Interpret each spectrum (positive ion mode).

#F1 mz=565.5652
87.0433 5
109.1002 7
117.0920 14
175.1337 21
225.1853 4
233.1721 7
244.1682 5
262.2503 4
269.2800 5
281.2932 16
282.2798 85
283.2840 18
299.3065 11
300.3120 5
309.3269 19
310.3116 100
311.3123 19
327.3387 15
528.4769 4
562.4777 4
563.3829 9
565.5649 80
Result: [M+H]+ of C36H72N2O2; probably N-[2-(hexadecanoylamino)ethyl]octadecanamide, CCCCCCCCCCCCCCCCCC(=O)NCCNC(=O)CCCCCCCCCCCCCCC or a near isomer. Likely class: Fatty Acyls. (p = 0.76). Observed at 9.0 min.
Structure candidates for C36H72N2O2 [M+H]+, most likely first: 76% N-[2-(hexadecanoylamino)ethyl]octadecanamide, CCCCCCCCCCCCCCCCCC(=O)NCCNC(=O)CCCCCCCCCCCCCCC; 24% none of these
Peaks: m/z 87.0433 C4H7O2+; m/z 117.0920 C6H13O2+; m/z 225.1853 C14H25O2+; m/z 282.2798 C18H36NO+; m/z 299.3065 C18H39N2O+; m/z 309.3269 C20H41N2+; m/z 310.3116 C20H40NO+; m/z 565.5649 precursor

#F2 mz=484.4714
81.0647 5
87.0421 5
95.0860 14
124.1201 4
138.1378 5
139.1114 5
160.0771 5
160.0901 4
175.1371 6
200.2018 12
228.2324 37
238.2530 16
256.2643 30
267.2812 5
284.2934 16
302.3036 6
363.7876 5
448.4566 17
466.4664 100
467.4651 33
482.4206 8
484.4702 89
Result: The ion is C30H62NO3+. This scan alone may not settle the call. Observed at 9.0 min.

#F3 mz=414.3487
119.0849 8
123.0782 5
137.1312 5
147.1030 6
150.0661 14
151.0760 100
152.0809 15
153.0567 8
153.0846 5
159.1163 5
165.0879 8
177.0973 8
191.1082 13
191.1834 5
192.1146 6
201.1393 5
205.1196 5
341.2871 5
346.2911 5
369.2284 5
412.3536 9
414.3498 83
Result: Small ions: 151.0760 C9H11O2+, 119.0849 C9H11+. Observed at 9.0 min.

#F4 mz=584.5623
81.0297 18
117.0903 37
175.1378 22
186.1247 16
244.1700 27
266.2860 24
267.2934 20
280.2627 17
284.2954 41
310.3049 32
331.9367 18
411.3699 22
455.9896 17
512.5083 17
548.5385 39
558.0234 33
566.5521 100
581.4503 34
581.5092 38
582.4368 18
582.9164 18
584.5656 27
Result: The ion is C36H74NO4+. Observed at 9.0 min.

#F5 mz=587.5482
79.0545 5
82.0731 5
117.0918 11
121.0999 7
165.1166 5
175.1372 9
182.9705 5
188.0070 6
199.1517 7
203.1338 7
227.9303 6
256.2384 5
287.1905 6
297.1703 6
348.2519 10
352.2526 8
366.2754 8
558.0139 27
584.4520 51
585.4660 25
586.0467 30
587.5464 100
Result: Ion formula probably C36H72N2NaO2+. Another ion of the same compound would help confirm this. Some main peaks are unassigned, so the spectrum may be mixed. Observed at 9.1 min.

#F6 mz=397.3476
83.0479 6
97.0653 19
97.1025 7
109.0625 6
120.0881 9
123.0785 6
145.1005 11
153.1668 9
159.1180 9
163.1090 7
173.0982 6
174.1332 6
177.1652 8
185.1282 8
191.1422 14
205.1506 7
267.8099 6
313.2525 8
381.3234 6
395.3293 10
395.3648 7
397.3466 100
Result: Ion formula probably C28H45O+. Observed at 9.1 min.

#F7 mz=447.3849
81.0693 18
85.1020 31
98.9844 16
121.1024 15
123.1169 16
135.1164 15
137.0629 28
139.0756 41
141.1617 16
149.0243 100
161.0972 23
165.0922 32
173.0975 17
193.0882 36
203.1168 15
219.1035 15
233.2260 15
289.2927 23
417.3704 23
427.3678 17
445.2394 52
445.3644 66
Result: Ion formula probably C29H51O3+. This scan alone may not settle the call. Observed at 9.1 min.

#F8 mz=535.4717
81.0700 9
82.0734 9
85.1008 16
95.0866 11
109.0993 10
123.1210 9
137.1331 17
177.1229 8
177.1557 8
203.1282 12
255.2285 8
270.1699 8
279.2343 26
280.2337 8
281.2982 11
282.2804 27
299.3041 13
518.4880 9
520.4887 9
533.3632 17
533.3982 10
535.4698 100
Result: Small ions: 137.1331 C10H17+, 85.1008 C6H13+, 81.0700 C6H9+. Observed at 9.1 min.

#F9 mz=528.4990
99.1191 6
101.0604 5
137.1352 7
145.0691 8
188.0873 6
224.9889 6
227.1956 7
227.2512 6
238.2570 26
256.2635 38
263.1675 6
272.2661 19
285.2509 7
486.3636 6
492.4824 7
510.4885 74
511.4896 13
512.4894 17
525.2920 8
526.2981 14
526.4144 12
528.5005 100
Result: Probably Cer 32:0;O3, C32H65NO4, as [M+H]+. Observed at 9.1 min.

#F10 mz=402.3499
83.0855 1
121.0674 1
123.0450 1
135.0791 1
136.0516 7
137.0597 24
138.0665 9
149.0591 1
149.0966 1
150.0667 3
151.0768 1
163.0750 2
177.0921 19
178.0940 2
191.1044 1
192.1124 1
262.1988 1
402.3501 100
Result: Small ions: 149.0966 C10H13O+, 138.0665 C6H8N3O+. Observed at 9.2 min.

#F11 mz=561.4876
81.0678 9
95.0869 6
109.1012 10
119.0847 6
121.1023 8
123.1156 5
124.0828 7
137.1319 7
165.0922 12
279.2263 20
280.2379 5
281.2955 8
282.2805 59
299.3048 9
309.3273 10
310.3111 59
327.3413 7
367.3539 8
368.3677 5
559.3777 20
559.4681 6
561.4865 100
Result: Ion formula probably C36H65O4+. This scan alone may not settle the call. Some main peaks are unassigned, so the spectrum may be mixed. Observed at 9.2 min.

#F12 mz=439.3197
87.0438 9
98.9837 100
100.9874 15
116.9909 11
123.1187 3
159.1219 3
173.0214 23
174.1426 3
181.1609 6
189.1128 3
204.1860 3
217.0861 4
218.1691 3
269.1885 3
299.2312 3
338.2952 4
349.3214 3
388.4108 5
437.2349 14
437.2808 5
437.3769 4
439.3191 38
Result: Ion formula probably C27H44NaO3+. Another ion of the same compound would help confirm this. (p = 0.72). Observed at 9.2 min.
Peaks: m/z 87.0438 C4H7O2+; m/z 173.0214 C8H6NaO3+; m/z 439.3191 precursor

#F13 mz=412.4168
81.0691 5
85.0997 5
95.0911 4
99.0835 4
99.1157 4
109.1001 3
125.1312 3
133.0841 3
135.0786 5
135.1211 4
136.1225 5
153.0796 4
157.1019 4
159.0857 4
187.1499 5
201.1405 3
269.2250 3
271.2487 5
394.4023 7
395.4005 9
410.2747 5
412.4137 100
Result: The ion is C26H54NO2+. This scan alone may not settle the call. Observed at 9.2 min.

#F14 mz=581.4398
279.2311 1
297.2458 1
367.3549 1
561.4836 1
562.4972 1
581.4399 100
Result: The ion is C32H62NaO7+. Another ion of the same compound would help confirm this. Observed at 9.2 min.

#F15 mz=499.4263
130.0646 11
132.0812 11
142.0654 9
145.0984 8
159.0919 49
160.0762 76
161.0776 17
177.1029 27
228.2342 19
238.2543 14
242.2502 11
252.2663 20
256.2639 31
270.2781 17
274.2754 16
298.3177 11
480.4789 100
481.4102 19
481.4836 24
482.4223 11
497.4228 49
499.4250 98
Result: The ion is C32H55N2O2+. This scan alone may not settle the call. Observed at 9.2 min.

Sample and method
Source: Homo sapiens
MS platform: maXis
Study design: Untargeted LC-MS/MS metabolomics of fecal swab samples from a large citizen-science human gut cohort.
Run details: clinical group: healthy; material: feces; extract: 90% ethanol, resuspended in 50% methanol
Project: AmericanGut3K dataset
Repository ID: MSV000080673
